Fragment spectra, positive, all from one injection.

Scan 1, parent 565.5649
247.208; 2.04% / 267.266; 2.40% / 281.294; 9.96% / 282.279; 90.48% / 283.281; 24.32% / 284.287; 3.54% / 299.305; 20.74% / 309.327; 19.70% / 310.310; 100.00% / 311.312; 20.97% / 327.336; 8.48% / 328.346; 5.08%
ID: Likely N-[2-(hexadecanoylamino)ethyl]octadecanamide, CCCCCCCCCCCCCCCCCC(=O)NCCNC(=O)CCCCCCCCCCCCCCC or a close isomer (C36H72N2O2, [M+H]+). Confidence 0.73. Eluted at 571 s.
Annotated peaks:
  327.336 C20H43N2O+
  310.310 C20H40NO+
  309.327 C20H41N2+
  299.305 C18H39N2O+
  282.279 C18H36NO+
  281.294 C18H37N2+
Ranked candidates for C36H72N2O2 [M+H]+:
  N-[2-(hexadecanoylamino)ethyl]octadecanamide, CCCCCCCCCCCCCCCCCC(=O)NCCNC(=O)CCCCCCCCCCCCCCC: 0.73
  not listed: 0.27

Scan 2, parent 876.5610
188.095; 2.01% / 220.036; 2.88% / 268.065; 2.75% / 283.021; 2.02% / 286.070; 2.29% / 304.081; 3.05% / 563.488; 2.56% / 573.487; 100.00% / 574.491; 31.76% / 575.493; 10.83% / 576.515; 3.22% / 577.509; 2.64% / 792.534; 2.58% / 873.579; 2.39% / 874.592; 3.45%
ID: Likely the lipid PI 36:4 (C45H79O13P, [M+NH4]+). This scan alone may not settle the call. Confidence 0.70. Eluted at 576 s.
Annotated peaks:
  573.487 C37H65O4+

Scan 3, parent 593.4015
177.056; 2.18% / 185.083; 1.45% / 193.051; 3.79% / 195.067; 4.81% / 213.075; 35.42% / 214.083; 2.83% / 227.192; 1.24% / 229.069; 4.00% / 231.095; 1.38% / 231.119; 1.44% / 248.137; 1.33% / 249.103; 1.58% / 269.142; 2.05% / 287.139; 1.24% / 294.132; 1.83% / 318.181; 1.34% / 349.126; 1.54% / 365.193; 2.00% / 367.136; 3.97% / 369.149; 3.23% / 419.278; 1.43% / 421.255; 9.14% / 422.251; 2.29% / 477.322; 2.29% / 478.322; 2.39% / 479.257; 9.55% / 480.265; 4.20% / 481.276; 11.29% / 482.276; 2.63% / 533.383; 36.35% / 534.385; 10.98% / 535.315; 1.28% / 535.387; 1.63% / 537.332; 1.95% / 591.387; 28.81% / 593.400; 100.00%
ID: Tentatively tris(2-ethylhexyl) 2-acetyloxypropane-1,2,3-tricarboxylate, CCCCC(CC)COC(=O)CC(CC(=O)OCC(CC)CCCC)(OC(C)=O)C(=O)OCC(CC)CCCC (C32H58O8, [M+Na]+). Confidence 0.56. Eluted at 577 s.
Annotated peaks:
  593.400 precursor
  481.276 C24H42NaO8+
  421.255 C22H38NaO6+
  367.136 C16H24NaO8+
  365.193 C18H30NaO6+
  229.069 C10H13O6+
  213.075 C10H13O5+
Ranked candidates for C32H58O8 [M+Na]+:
  tris(2-ethylhexyl) 2-acetyloxypropane-1,2,3-tricarboxylate, CCCCC(CC)COC(=O)CC(CC(=O)OCC(CC)CCCC)(OC(C)=O)C(=O)OCC(CC)CCCC: 0.56
  CC(=O)OC(CC(=O)OCCCCCC(C)C)(CC(=O)OCCCCCC(C)C)C(=O)OCCCCCC(C)C: 0.06
  not listed: 0.38

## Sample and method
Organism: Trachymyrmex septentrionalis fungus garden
Acquired on: maXis
Method: C18 reversed phase, ESI, maXis Q-TOF
Extract: dichloromethane/methanol
Material: fungus garden
Data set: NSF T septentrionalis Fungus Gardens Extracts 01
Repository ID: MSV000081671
